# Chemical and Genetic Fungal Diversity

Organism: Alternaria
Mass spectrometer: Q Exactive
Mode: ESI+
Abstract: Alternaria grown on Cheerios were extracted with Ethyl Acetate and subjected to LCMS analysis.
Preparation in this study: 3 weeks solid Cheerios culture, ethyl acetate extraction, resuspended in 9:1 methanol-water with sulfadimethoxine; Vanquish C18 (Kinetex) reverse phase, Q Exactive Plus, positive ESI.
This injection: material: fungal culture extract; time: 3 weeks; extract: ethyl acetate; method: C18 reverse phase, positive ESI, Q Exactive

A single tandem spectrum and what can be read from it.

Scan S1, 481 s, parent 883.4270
69.034   21 "C4H5O+"; 71.086   204 "C5H11+"; 81.034   42 "C5H5O+"; 81.070   23 "C6H9+"; 85.028   35 "C4H5O2+"; 95.086   23 "C7H11+"; 97.029   43 "C5H5O2+"; 99.081   250 "C6H11O+";
109.028   87 "C6H5O2+"; 122.060   27; 127.039   118 "C6H7O3+"; 145.050   35 "C6H9O4+"; 409.148   18 "C18H26NaO9+"; 465.210   19 "C22H34NaO9+"; 483.219   21 "C22H36NaO10+"; 525.231   23 "C24H38NaO11+";
609.250   35 "C28H42NaO13+"; 665.313   20 "C32H50NaO13+"; 725.335   75 "C34H54NaO15+"; 767.344   58; 823.408   58 "C40H64NaO16+"; 883.428   999 "C42H68NaO18+ precursor"
Identity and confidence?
Ion C42H68NaO18+, likely [M+Na]+ of C42H68O18; structure open.
